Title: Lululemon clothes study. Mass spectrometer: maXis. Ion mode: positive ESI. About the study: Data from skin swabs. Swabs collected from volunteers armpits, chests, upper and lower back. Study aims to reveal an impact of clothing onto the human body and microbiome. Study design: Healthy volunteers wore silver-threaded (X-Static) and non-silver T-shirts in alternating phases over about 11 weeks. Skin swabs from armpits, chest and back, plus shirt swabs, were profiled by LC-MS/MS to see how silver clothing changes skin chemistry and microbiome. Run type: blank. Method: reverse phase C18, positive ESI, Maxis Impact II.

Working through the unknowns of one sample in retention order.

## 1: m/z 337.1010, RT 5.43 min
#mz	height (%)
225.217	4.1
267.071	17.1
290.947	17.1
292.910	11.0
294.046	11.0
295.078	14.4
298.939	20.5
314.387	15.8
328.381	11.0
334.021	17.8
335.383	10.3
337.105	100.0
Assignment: Ion formula probably C18H18NaO5+. Another ion of the same compound would help confirm this. Much of the strong signal is not assigned to this ion.

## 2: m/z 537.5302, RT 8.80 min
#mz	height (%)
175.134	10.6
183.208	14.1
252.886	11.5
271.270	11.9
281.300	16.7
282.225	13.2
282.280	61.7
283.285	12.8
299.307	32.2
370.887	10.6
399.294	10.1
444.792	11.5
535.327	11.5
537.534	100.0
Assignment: The ion is C34H69N2O2+. This scan alone may not settle the call.

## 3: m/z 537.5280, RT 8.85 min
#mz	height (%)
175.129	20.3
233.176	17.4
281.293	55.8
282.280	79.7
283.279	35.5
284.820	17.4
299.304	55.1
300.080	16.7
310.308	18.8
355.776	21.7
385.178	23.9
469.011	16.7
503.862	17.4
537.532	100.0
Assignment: The ion is C34H69N2O2+. This scan alone may not settle the call.

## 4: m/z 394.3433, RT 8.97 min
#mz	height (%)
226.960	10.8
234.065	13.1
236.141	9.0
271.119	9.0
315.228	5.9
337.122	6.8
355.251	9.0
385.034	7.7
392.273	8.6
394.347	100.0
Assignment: Ion formula probably C28H44N+. This scan alone may not settle the call.

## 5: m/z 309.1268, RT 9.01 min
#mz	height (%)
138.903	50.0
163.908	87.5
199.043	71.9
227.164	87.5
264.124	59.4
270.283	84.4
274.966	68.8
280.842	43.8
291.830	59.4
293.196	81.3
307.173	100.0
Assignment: Ion formula probably C14H22NaO6+. Another ion of the same compound would help confirm this. Much of the strong signal is not assigned to this ion.

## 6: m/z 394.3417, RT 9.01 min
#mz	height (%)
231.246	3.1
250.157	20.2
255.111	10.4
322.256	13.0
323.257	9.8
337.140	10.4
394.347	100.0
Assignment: Ion formula probably C28H44N+. This scan alone may not settle the call.

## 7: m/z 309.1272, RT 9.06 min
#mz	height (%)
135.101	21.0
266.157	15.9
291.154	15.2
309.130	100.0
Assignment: Ion formula probably C14H22NaO6+. Another ion of the same compound would help confirm this.

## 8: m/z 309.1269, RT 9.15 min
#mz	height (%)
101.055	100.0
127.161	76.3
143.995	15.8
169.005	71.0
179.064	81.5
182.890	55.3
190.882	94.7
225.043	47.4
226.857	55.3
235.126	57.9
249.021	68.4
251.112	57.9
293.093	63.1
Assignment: Ion formula probably C14H22NaO6+. Another ion of the same compound would help confirm this. Much of the strong signal is not assigned to this ion.

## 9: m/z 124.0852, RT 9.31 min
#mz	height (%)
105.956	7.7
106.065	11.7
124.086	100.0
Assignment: Ion formula probably C6H10N3+. This scan alone may not settle the call.

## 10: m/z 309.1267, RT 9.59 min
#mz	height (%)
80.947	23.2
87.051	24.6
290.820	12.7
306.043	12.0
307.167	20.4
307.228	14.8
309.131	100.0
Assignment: Ion formula probably C14H22NaO6+. Another ion of the same compound would help confirm this.

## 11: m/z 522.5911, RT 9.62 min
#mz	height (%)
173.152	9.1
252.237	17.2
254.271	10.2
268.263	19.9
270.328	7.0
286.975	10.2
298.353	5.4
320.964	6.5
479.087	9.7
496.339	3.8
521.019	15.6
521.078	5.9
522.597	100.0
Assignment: Ion formula probably C36H76N+. This scan alone may not settle the call.

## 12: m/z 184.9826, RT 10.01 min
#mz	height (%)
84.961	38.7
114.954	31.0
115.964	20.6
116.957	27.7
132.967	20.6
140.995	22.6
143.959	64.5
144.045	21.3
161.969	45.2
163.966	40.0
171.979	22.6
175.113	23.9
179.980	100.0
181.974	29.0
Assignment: Reads as inorganic or metal-containing ion. This scan alone may not settle the call. Estimated probability 0.69.
